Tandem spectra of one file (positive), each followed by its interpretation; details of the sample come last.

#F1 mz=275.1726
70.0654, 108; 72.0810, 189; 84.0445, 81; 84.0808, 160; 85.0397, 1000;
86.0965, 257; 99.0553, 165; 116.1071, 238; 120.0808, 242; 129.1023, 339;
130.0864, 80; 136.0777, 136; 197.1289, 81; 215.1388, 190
Fragments with one fitting formula: 120.0808 C8H10N+, 99.0553 C4H7N2O+, 86.0965 C5H12N+, 85.0397 C3H5N2O+, 84.0808 C5H10N+, 84.0445 C4H6NO+, 72.0810 C4H10N+, 70.0654 C4H8N+. RT 1.6 min.

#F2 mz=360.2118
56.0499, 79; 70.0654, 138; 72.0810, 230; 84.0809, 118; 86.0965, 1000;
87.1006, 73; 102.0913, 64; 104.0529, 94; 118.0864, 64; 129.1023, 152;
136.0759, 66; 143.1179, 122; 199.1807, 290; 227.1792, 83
C16H30N3O6+; most likely C16H29N3O6 as [M+H]+. No structure assigned. A better scan would help confirm this. Estimated probability 0.90. RT 1.5 min.
Peak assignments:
  199.1807: C11H23N2O+
  143.1179: C7H15N2O+
  136.0759: C8H10NO+
  129.1023: C6H13N2O+
  118.0864: C5H12NO2+
  102.0913: C5H12NO+
  86.0965: C5H12N+
  84.0809: C5H10N+
  72.0810: C4H10N+
  70.0654: C4H8N+
  56.0499: C3H6N+

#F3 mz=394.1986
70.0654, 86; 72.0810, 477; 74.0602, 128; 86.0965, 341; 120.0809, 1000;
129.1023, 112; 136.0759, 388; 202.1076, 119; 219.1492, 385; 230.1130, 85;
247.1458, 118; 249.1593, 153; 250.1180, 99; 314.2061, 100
[M+H]+ of C19H27N3O6; a weak lead is Val-Phe-Glu, CC(C)C(N)C(=O)NC(Cc1ccccc1)C(=O)NC(CCC(=O)O)C(=O)O or something close to it. Estimated probability 0.54. RT 1.5 min.
Candidates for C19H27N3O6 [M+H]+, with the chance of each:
  Val-Phe-Glu, CC(C)C(N)C(=O)NC(Cc1ccccc1)C(=O)NC(CCC(=O)O)C(=O)O, p=0.54
  something else, p=0.46
Peak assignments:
  250.1180: C12H16N3O3+
  249.1593: C14H21N2O2+
  247.1458: C14H19N2O2+
  230.1130: C9H16N3O4+
  219.1492: C13H19N2O+
  202.1076: C9H16NO4+
  136.0759: C8H10NO+
  129.1023: C6H13N2O+
  120.0809: C8H10N+
  86.0965: C5H12N+
  74.0602: C3H8NO+
  72.0810: C4H10N+
  70.0654: C4H8N+

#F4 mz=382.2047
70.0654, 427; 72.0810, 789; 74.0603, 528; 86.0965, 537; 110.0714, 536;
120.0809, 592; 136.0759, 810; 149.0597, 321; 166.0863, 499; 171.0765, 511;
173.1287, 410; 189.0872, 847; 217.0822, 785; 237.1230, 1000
Fragments with one fitting formula: 120.0809 C8H10N+, 86.0965 C5H12N+, 74.0603 C3H8NO+, 72.0810 C4H10N+, 70.0654 C4H8N+. RT 1.6 min.

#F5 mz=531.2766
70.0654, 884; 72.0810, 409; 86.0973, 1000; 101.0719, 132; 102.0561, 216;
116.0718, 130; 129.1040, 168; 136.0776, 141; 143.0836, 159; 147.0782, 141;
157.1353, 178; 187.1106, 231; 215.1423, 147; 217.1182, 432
Fragments with one fitting formula: 116.0718 C5H10NO2+, 102.0561 C4H8NO2+, 101.0719 C4H9N2O+, 86.0973 C5H12N+, 72.0810 C4H10N+, 70.0654 C4H8N+. RT 1.6 min.

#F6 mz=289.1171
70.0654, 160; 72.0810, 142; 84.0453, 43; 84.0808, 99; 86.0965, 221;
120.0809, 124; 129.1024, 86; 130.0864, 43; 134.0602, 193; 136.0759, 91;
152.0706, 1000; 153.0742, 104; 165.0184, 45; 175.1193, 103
Formula candidates: C15H17N2O4+ (81% of fragment height). Fragments with one fitting formula: 120.0809 C8H10N+, 86.0965 C5H12N+, 84.0808 C5H10N+, 72.0810 C4H10N+, 70.0654 C4H8N+. RT 1.5 min.

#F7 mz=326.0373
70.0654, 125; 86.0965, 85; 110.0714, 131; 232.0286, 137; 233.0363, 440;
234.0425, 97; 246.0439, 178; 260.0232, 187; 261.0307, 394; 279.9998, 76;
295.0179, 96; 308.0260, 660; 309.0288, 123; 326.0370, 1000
Likely Urothion, CSc1c(C(O)CO)sc2nc3nc(N)[nH]c(=O)c3nc12 (C11H11N5O3S2, [M+H]+). Class: Pteridines and derivatives. Estimated probability 0.77. RT 1.5 min.
Candidates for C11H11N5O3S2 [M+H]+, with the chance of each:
  Urothion, CSc1c(C(O)CO)sc2nc3nc(N)[nH]c(=O)c3nc12, p=0.77
  something else, p=0.23
Peak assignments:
  326.0370: precursor
  308.0260: C11H10N5O2S2+
  295.0179: C10H9N5O2S2+•
  261.0307: C10H7N5O2S+•
  260.0232: C10H6N5O2S+
  246.0439: C10H8N5OS+
  232.0286: C9H6N5OS+
  110.0714: C5H8N3+
  70.0654: C4H8N+

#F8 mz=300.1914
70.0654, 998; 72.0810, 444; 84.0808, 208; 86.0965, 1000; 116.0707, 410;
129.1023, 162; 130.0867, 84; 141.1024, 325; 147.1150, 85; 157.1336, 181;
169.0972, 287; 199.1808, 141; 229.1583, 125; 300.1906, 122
[M+H]+ of C14H25N3O4; a weak lead is Ala-Pro-Ile, CCC(C)C(NC(=O)C1CCCN1C(=O)C(C)N)C(=O)O or something close to it. Class: Carboxylic acids and derivatives. Estimated probability 0.51. RT 1.5 min.
Candidates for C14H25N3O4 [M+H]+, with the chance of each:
  Ala-Pro-Ile, CCC(C)C(NC(=O)C1CCCN1C(=O)C(C)N)C(=O)O, p=0.11
  Ala-Pro-Leu, CC(C)CC(NC(=O)C1CCCN1C(=O)C(C)N)C(=O)O, p=0.05
  something else, p=0.84
Peak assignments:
  300.1906: precursor
  229.1583: C14H19N3+•
  199.1808: C11H23N2O+
  169.0972: C8H13N2O2+
  157.1336: C8H17N2O+
  141.1024: C7H13N2O+
  130.0867: C6H12NO2+
  129.1023: C6H13N2O+
  116.0707: C5H10NO2+
  86.0965: C5H12N+
  84.0808: C5H10N+
  72.0810: C4H10N+
  70.0654: C4H8N+

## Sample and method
Sample origin: Mus musculus
Acquired on: Q-Exactive
Preparation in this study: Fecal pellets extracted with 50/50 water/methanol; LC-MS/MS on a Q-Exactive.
Sample metadata: treatment: intermittent hypoxia (IHH); medium: high-fat diet; genotype: LDLR knockout; time: collection 4; latitude and longitude as deposited: 32.84 N, 117.26 W; cage: 2; material: feces; extract: 50/50 water/methanol; dose: 8 weeks; setting: In chamber
Study: Mouse Fecal Metabolites
Repository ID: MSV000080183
